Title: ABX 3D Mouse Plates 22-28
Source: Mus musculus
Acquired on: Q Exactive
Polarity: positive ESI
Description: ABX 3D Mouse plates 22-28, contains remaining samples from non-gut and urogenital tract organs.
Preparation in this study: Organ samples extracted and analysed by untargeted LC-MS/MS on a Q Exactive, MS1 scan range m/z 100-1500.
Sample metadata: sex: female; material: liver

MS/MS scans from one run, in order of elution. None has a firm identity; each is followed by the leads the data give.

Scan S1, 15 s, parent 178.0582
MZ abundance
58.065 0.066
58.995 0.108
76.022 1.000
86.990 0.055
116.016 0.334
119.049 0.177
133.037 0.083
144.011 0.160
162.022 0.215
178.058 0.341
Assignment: Best ion formula, uncertain: C6H9N3NaO2+. This scan alone may not settle the call. Much of the strong signal is not assigned to this ion.

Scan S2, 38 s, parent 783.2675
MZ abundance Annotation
50.901 0.053
85.916 0.061
120.044 1.000 C7H6NO+
148.060 0.103 C5H10NO4+
168.064 0.096
196.060 0.092 C9H10NO4+
241.082 0.146 C10H13N2O5+
411.988 0.075
513.767 0.088
649.783 0.086
Assignment: Likely formula C32H42N6O17 ([M+H]+, ion C32H43N6O17+). (p = 0.78).
Structure candidates for C32H42N6O17 [M+H]+, most likely first: Nc1ccc(C(=O)NC(CCC(=O)NC(CCC(=O)NC(CCC(=O)NC(CCC(=O)NC(CCC(=O)O)C(=O)O)C(=O)O)C(=O)O)C(=O)O)C(=O)O)cc1 (in silico) (0.21); not listed (0.79)

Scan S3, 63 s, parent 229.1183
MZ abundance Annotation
84.044 0.247 C4H6NO+
84.960 0.061
86.096 0.179 C5H12N+
100.076 0.156 C5H10NO+
116.070 0.388 C5H10NO2+
130.049 0.280 C5H8NO3+ loss of C5H9NO
142.087 0.043 C7H12NO2+ loss of C3H5NO2
170.081 1.000 C8H12NO3+ loss of C2H5NO
179.951 0.038
229.118 0.055 C10H17N2O4+ (precursor)
Assignment: Likely formula C10H16N2O4 ([M+H]+, ion C10H17N2O4+). Likely class: Carboxylic acids and derivatives. (p = 0.85)

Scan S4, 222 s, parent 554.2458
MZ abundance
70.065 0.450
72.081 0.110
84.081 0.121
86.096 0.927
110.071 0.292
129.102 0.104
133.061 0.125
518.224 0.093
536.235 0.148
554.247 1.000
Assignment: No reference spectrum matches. Formula candidates: C27H37N3NaO8+ (score 0.20, explains 74%). Losses from the precursor: H2O to 536.235, 2 H2O to 518.224. Fragments with one fitting formula: 129.102 C6H13N2O+, 110.071 C5H8N3+, 86.096 C5H12N+, 84.081 C5H10N+, 72.081 C4H10N+, 70.065 C4H8N+.

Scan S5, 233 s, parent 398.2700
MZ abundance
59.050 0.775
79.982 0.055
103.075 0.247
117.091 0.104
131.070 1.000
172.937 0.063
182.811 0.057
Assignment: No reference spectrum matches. Formula candidates: C25H36NO3+ (score 0.36, explains 79%); C22H40NO3S+ (score 0.11, explains 79%). Fragments with one fitting formula: 131.070 C6H11O3+, 117.091 C6H13O2+, 103.075 C5H11O2+, 59.050 C3H7O+.

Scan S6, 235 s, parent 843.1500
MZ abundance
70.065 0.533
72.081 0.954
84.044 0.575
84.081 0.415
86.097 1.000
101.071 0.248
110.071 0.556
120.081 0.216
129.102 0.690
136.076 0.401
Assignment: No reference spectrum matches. Formula: undetermined. Fragments with one fitting formula: 136.076 C8H10NO+, 129.102 C6H13N2O+, 120.081 C8H10N+, 110.071 C5H8N3+, 101.071 C4H9N2O+, 86.097 C5H12N+, 84.081 C5H10N+, 84.044 C4H6NO+, 72.081 C4H10N+, 70.065 C4H8N+.

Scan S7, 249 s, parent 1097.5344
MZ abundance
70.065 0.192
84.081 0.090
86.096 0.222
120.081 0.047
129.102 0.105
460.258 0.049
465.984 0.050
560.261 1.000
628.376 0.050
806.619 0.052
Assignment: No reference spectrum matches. Formula: undetermined. Fragments with one fitting formula: 129.102 C6H13N2O+, 86.096 C5H12N+, 84.081 C5H10N+, 70.065 C4H8N+.

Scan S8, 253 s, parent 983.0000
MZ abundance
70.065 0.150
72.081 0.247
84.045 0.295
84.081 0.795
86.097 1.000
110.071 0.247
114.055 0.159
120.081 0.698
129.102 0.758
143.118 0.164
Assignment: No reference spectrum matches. Formula: undetermined. Fragments with one fitting formula: 143.118 C7H15N2O+, 129.102 C6H13N2O+, 120.081 C8H10N+, 114.055 C5H8NO2+, 110.071 C5H8N3+, 86.097 C5H12N+, 84.081 C5H10N+, 84.045 C4H6NO+, 72.081 C4H10N+, 70.065 C4H8N+.

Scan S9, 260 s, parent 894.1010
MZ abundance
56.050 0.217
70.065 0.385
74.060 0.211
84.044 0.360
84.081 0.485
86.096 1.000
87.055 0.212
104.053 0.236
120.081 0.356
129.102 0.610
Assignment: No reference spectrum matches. Formula: undetermined. Fragments with one fitting formula: 129.102 C6H13N2O+, 120.081 C8H10N+, 87.055 C3H7N2O+, 86.096 C5H12N+, 84.081 C5H10N+, 84.044 C4H6NO+, 74.060 C3H8NO+, 70.065 C4H8N+, 56.050 C3H6N+.

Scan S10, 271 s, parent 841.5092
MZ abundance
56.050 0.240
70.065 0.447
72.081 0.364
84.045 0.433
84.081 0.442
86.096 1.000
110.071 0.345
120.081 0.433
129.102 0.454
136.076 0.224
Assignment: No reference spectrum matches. Formula: undetermined. Fragments with one fitting formula: 136.076 C8H10NO+, 129.102 C6H13N2O+, 120.081 C8H10N+, 110.071 C5H8N3+, 86.096 C5H12N+, 84.081 C5H10N+, 84.045 C4H6NO+, 72.081 C4H10N+, 70.065 C4H8N+, 56.050 C3H6N+.

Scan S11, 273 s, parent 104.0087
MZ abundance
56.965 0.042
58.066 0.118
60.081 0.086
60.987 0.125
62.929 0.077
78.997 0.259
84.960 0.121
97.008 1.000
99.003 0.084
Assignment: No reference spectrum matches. Formula: undetermined.

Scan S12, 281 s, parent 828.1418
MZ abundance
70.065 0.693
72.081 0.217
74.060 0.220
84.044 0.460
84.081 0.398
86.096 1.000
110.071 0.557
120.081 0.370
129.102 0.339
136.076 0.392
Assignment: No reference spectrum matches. Formula: undetermined. Fragments with one fitting formula: 136.076 C8H10NO+, 129.102 C6H13N2O+, 120.081 C8H10N+, 110.071 C5H8N3+, 86.096 C5H12N+, 84.081 C5H10N+, 84.044 C4H6NO+, 74.060 C3H8NO+, 72.081 C4H10N+, 70.065 C4H8N+.

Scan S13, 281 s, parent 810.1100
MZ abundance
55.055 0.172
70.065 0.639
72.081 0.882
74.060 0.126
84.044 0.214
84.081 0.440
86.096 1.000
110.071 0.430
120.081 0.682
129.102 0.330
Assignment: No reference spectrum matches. Formula: undetermined. Fragments with one fitting formula: 129.102 C6H13N2O+, 120.081 C8H10N+, 110.071 C5H8N3+, 86.096 C5H12N+, 84.081 C5H10N+, 84.044 C4H6NO+, 74.060 C3H8NO+, 72.081 C4H10N+, 70.065 C4H8N+, 55.055 C4H7+.

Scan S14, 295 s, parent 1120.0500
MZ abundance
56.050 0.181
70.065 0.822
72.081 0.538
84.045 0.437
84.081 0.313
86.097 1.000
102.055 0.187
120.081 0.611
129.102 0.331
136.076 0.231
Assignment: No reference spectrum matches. Formula: undetermined. Fragments with one fitting formula: 136.076 C8H10NO+, 129.102 C6H13N2O+, 120.081 C8H10N+, 102.055 C4H8NO2+, 86.097 C5H12N+, 84.081 C5H10N+, 84.045 C4H6NO+, 72.081 C4H10N+, 70.065 C4H8N+, 56.050 C3H6N+.

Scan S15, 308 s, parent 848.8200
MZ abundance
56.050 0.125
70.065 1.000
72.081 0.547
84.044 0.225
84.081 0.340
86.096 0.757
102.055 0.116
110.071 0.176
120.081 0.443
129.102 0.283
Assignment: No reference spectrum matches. Formula: undetermined. Fragments with one fitting formula: 129.102 C6H13N2O+, 120.081 C8H10N+, 110.071 C5H8N3+, 102.055 C4H8NO2+, 86.096 C5H12N+, 84.081 C5H10N+, 84.044 C4H6NO+, 72.081 C4H10N+, 70.065 C4H8N+, 56.050 C3H6N+.

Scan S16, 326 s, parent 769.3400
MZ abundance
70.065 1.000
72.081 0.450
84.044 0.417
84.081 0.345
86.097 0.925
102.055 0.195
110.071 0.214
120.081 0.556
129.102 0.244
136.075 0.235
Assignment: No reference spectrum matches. Formula: undetermined. Fragments with one fitting formula: 136.075 C8H10NO+, 129.102 C6H13N2O+, 120.081 C8H10N+, 110.071 C5H8N3+, 102.055 C4H8NO2+, 86.097 C5H12N+, 84.081 C5H10N+, 84.044 C4H6NO+, 72.081 C4H10N+, 70.065 C4H8N+.

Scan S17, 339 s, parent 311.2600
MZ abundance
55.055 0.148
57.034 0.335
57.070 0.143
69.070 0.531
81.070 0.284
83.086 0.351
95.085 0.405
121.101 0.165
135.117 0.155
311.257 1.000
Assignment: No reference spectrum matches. Formula: undetermined. Fragments with one fitting formula: 121.101 C9H13+, 95.085 C7H11+, 83.086 C6H11+, 81.070 C6H9+, 69.070 C5H9+, 57.070 C4H9+, 57.034 C3H5O+, 55.055 C4H7+.

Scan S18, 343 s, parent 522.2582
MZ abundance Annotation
83.973 0.047
104.107 0.086 C5H14NO+
120.966 0.115
184.073 0.091
195.003 0.274 C3H9NaO6P+
210.821 0.053
461.206 0.224 C23H35NaO6P+ loss of C2H7NO
479.215 1.000 C23H37NaO7P+ loss of C2H5N
480.218 0.074
522.258 0.218 C25H42NNaO7P+ (precursor)
Assignment: A weak lead: LPE 20:5, C25H42NO7P, [M+Na]+. (p = 0.59)

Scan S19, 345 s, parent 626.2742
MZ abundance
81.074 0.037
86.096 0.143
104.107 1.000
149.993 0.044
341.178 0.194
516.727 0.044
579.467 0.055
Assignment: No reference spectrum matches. Formula candidates: C37H40NO8+ (score 0.27, explains 68%). Fragments with one fitting formula: 104.107 C5H14NO+, 86.096 C5H12N+.

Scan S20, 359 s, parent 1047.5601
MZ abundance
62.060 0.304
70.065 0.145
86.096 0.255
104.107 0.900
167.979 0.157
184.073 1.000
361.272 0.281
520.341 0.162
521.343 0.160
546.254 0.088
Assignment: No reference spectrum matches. Formula: undetermined. Fragments with one fitting formula: 104.107 C5H14NO+, 86.096 C5H12N+, 70.065 C4H8N+, 62.060 C2H8NO+.

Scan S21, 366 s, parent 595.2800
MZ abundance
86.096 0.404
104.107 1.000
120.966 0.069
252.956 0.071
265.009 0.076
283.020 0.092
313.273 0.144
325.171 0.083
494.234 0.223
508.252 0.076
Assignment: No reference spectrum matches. Formula: undetermined. Fragments with one fitting formula: 104.107 C5H14NO+, 86.096 C5H12N+.

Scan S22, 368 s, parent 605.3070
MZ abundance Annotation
81.070 0.243 C6H9+
93.070 0.172 C7H9+
95.085 0.270 C7H11+
98.984 0.387 H4O4P+
104.107 0.172
121.101 0.237 C9H13+
155.010 1.000 C3H8O5P+
271.242 0.254 C20H31+
289.252 0.475 C20H33O+
363.290 0.582 C23H39O3+
Assignment: Best ion formula, uncertain: C29H50O11P+. (p = 0.71)

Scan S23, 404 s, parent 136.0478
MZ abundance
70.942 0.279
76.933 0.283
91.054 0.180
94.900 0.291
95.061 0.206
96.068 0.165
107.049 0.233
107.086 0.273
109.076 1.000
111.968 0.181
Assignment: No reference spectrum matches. Formula: undetermined.

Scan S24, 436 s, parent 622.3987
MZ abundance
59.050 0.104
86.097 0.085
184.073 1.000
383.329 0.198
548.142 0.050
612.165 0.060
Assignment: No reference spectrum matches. Formula: undetermined. Fragments with one fitting formula: 86.097 C5H12N+, 59.050 C3H7O+.

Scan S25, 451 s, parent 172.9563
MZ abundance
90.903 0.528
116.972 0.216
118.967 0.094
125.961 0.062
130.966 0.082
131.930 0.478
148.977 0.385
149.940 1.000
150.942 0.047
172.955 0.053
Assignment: Reads as inorganic or metal-containing ion. (p = 0.80)
